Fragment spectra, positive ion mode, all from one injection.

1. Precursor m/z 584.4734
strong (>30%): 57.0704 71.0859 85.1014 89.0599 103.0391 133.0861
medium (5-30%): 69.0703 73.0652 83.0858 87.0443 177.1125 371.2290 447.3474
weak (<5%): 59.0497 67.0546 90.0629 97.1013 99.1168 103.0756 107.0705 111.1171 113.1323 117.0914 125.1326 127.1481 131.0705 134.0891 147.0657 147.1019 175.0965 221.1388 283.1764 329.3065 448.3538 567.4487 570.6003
Tentatively CCCCCCCCCCCCCCOCCOCCOCCOCCOCCOCCOCCOCCO or a related isomer (C30H62O9, [M+NH4]+). Retention 7.3 min.
Ranked candidates for C30H62O9 [M+NH4]+: CCCCCCCCCCCCCCOCCOCCOCCOCCOCCOCCOCCOCCO 51%; other 49%

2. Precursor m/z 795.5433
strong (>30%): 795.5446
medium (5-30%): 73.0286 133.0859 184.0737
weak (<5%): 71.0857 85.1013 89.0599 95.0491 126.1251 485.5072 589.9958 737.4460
Fragments with one fitting formula: 95.0491 C6H7O+, 89.0599 C4H9O2+, 85.1013 C6H13+, 73.0286 C3H5O2+, 71.0857 C5H11+. Often a marker: 89.0599 (polyethylene glycol unit); isomers are possible. Retention 7.3 min.

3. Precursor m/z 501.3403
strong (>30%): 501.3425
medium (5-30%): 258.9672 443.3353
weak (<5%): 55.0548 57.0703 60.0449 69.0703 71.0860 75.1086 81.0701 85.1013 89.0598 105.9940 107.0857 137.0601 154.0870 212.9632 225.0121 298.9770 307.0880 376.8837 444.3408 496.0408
Main product ions: 107.0857 C8H11+, 89.0598 C4H9O2+, 71.0860 C5H11+, 57.0703 C4H9+. Tentatively CCCCCCCCCCCCCOCCOCCOCCOCCOCCOCC(=O)O or a related isomer (C25H50O8, [M+Na]+). Retention 7.3 min.
Ranked candidates for C25H50O8 [M+Na]+: CCCCCCCCCCCCCOCCOCCOCCOCCOCCOCC(=O)O 63%; other 37%

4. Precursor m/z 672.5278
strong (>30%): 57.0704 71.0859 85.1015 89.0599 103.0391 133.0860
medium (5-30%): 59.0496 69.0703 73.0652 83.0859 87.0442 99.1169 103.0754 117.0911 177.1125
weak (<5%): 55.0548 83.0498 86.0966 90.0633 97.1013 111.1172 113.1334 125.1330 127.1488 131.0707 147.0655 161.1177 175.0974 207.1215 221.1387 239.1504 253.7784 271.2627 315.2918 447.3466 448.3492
Tentatively CCCCCCCCCCCCCCOCCOCCOCCOCCOCCOCCOCCOCCOCCOCCO or a related isomer (C34H70O11, [M+NH4]+). Likely class: Organooxygen compounds. Retention 7.3 min.
Ranked candidates for C34H70O11 [M+NH4]+: CCCCCCCCCCCCCCOCCOCCOCCOCCOCCOCCOCCOCCOCCOCCO 58%; other 42%

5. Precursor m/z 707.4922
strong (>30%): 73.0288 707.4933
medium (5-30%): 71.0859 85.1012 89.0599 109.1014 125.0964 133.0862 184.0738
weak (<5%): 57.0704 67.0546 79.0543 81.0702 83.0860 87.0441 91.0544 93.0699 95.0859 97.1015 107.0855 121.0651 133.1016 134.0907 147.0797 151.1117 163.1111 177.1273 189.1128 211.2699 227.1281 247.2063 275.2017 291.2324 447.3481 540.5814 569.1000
Fragments with one fitting formula: 133.0862 C6H13O3+, 109.1014 C8H13+, 89.0599 C4H9O2+, 73.0288 C3H5O2+, 71.0859 C5H11+. Often a marker: 133.0862 (polyethylene glycol unit), 89.0599 (polyethylene glycol unit); isomers are possible. Retention 7.3 min.

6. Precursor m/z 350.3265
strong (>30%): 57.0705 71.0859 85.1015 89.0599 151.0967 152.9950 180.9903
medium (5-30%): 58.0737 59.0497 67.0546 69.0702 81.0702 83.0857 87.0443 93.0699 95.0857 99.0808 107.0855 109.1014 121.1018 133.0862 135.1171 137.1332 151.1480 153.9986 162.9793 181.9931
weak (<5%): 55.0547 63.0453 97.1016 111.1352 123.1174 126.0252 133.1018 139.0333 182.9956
Tentatively 2-[2-(2-tridecoxyethoxy)ethoxy]ethanol, CCCCCCCCCCCCCOCCOCCOCCO or a related isomer (C19H40O4, [M+NH4]+). Retention 7.3 min.
Ranked candidates for C19H40O4 [M+NH4]+: 2-[2-(2-tridecoxyethoxy)ethoxy]ethanol, CCCCCCCCCCCCCOCCOCCOCCO 51%; 2-[2-[2-(11-methyldodecoxy)ethoxy]ethoxy]ethanol, CC(C)CCCCCCCCCCOCCOCCOCCO 5%; other 44%

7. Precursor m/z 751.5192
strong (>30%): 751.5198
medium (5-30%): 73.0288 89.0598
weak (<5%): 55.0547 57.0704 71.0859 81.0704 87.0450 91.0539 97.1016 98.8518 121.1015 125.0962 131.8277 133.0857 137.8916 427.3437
Ion C37H76NaO13+, likely [M+Na]+ of C37H76O13; structure open. Likely class: Organooxygen compounds. Another ion of the same compound would help confirm this. Retention 7.3 min.

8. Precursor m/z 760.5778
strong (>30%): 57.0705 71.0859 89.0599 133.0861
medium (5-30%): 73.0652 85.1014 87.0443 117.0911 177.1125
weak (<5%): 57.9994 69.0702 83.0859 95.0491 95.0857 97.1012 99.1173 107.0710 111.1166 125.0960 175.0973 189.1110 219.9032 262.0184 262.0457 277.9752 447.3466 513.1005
Peaks explained: 133.0861 C6H13O3+, 89.0599 C4H9O2+. Tentatively CCCCCCCCCCCCCCOCCOCCOCCOCCOCCOCCOCCOCCOCCOCCOCCOCCO or a related isomer (C38H78O13, [M+NH4]+). Likely class: Organooxygen compounds. Retention 7.3 min.
Ranked candidates for C38H78O13 [M+NH4]+: CCCCCCCCCCCCCCOCCOCCOCCOCCOCCOCCOCCOCCOCCOCCOCCOCCO 53%; other 47%

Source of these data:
Organism: Homo sapiens
Acquired on: Q Exactive
Method: C18 RP-UHPLC Q Exactive positive
Swab type: S2
Material: feces
Extract: 90% ethanol
Project: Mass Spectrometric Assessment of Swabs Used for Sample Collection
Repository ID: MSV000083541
